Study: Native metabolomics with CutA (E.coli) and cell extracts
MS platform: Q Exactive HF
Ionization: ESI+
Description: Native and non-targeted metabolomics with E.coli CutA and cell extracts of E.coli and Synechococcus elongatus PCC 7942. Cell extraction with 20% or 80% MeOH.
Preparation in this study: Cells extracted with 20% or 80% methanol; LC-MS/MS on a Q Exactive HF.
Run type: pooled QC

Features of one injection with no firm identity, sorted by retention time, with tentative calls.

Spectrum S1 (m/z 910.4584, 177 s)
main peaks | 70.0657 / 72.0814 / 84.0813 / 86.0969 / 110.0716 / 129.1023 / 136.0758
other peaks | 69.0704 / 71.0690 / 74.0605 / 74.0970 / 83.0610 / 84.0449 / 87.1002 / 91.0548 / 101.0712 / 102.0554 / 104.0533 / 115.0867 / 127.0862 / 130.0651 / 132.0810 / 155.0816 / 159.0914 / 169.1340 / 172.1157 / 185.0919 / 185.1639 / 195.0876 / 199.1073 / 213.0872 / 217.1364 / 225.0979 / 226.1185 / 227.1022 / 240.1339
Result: Fragments with one fitting formula: 169.1340 C9H17N2O+, 110.0716 C5H8N3+, 102.0554 C4H8NO2+, 101.0712 C4H9N2O+, 91.0548 C7H7+, 86.0969 C5H12N+, 84.0813 C5H10N+, 84.0449 C4H6NO+, 74.0970 C4H12N+, 74.0605 C3H8NO+. Commonly read as 110.0716 (histidine immonium), 86.0969 (leucine or isoleucine immonium), 84.0813 (lysine or pipecolate immonium), though other structures fit.

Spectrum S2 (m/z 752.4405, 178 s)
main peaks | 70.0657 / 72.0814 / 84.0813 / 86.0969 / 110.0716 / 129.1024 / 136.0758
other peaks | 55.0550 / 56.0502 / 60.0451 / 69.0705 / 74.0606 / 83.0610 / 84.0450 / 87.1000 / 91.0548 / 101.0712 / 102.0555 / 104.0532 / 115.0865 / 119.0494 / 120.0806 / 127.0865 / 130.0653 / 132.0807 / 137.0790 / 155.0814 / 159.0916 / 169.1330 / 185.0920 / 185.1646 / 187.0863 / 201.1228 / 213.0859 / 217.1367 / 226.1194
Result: Fragments with one fitting formula: 110.0716 C5H8N3+, 91.0548 C7H7+, 86.0969 C5H12N+, 84.0813 C5H10N+, 84.0450 C4H6NO+, 74.0606 C3H8NO+. Commonly read as 110.0716 (histidine immonium), 86.0969 (leucine or isoleucine immonium), 84.0813 (lysine or pipecolate immonium), though other structures fit.

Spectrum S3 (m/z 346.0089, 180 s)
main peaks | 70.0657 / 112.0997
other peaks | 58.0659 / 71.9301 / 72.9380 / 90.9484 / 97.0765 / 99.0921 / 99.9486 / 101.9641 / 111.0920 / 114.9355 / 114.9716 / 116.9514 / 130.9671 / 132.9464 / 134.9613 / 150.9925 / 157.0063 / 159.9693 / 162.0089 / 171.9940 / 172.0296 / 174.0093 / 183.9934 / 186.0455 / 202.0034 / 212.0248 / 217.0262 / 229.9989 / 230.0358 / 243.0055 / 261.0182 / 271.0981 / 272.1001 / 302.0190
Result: Mass differences fit CO2 to 302.0190. Fragments with one fitting formula: 111.0920 C6H11N2+, 99.0921 C5H11N2+, 70.0657 C4H8N+. Commonly read as 70.0657 (proline immonium), though other structures fit.

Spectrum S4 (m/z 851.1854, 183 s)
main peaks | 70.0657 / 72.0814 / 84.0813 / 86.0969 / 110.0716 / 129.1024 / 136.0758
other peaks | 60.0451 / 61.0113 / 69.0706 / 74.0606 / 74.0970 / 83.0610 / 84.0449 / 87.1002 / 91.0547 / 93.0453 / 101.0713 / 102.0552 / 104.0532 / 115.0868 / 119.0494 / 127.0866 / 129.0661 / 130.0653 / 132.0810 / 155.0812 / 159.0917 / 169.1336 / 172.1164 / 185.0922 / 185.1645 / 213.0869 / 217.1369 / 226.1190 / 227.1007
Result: Fragments with one fitting formula: 110.0716 C5H8N3+, 102.0552 C4H8NO2+, 101.0713 C4H9N2O+, 91.0547 C7H7+, 86.0969 C5H12N+, 84.0813 C5H10N+, 84.0449 C4H6NO+. Commonly read as 110.0716 (histidine immonium), 86.0969 (leucine or isoleucine immonium), 84.0813 (lysine or pipecolate immonium), though other structures fit.

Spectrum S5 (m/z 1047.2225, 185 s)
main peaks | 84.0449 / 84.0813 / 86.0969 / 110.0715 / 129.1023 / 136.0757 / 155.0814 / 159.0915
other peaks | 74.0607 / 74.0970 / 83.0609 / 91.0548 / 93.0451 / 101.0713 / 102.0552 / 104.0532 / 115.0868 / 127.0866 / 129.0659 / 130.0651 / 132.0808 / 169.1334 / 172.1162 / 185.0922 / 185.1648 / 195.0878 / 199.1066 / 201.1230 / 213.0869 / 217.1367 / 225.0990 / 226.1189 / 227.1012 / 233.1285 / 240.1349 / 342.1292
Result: Fragments with one fitting formula: 169.1334 C9H17N2O+, 129.0659 C5H9N2O2+, 127.0866 C6H11N2O+, 115.0868 C5H11N2O+, 110.0715 C5H8N3+, 102.0552 C4H8NO2+, 101.0713 C4H9N2O+, 93.0451 C5H5N2+, 91.0548 C7H7+, 86.0969 C5H12N+, 84.0813 C5H10N+, 84.0449 C4H6NO+, 83.0609 C4H7N2+, 74.0970 C4H12N+. Commonly read as 110.0715 (histidine immonium), 86.0969 (leucine or isoleucine immonium), 84.0813 (lysine or pipecolate immonium), though other structures fit.

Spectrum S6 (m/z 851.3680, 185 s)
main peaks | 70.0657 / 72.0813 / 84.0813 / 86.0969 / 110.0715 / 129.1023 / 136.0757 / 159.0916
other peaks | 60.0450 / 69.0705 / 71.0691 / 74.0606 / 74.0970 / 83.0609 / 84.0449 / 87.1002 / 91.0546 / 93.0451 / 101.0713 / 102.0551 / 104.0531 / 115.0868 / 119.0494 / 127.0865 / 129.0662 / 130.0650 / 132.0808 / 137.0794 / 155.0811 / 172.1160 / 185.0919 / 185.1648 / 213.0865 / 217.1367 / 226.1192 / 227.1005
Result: Fragments with one fitting formula: 110.0715 C5H8N3+, 102.0551 C4H8NO2+, 101.0713 C4H9N2O+, 91.0546 C7H7+, 86.0969 C5H12N+, 84.0813 C5H10N+, 84.0449 C4H6NO+, 74.0970 C4H12N+, 74.0606 C3H8NO+, 72.0813 C4H10N+, 70.0657 C4H8N+. Commonly read as 110.0715 (histidine immonium), 86.0969 (leucine or isoleucine immonium), 84.0813 (lysine or pipecolate immonium), though other structures fit.

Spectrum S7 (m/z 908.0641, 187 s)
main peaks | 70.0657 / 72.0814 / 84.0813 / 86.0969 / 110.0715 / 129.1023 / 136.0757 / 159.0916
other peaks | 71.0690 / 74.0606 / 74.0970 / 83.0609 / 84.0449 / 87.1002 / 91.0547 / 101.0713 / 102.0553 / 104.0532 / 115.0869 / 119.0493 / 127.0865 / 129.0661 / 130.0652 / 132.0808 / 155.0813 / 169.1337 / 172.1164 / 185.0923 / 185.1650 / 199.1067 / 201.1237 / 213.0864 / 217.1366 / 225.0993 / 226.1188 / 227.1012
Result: Fragments with one fitting formula: 115.0869 C5H11N2O+, 110.0715 C5H8N3+, 102.0553 C4H8NO2+, 101.0713 C4H9N2O+, 91.0547 C7H7+, 86.0969 C5H12N+, 84.0813 C5H10N+, 84.0449 C4H6NO+, 83.0609 C4H7N2+, 74.0970 C4H12N+, 74.0606 C3H8NO+, 72.0814 C4H10N+. Commonly read as 110.0715 (histidine immonium), 86.0969 (leucine or isoleucine immonium), 84.0813 (lysine or pipecolate immonium), though other structures fit.

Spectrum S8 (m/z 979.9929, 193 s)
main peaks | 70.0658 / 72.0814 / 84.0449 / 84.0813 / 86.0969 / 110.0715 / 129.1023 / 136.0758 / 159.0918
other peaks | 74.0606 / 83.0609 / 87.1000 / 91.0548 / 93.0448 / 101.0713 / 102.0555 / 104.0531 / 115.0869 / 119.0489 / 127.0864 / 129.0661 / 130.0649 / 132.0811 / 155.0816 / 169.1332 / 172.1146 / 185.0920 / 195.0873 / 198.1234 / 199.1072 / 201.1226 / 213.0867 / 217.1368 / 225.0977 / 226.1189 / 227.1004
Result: Fragments with one fitting formula: 129.0661 C5H9N2O2+, 115.0869 C5H11N2O+, 110.0715 C5H8N3+, 102.0555 C4H8NO2+, 101.0713 C4H9N2O+, 93.0448 C5H5N2+, 91.0548 C7H7+, 86.0969 C5H12N+, 84.0813 C5H10N+, 84.0449 C4H6NO+, 83.0609 C4H7N2+, 74.0606 C3H8NO+. Commonly read as 110.0715 (histidine immonium), 86.0969 (leucine or isoleucine immonium), 84.0813 (lysine or pipecolate immonium), though other structures fit.
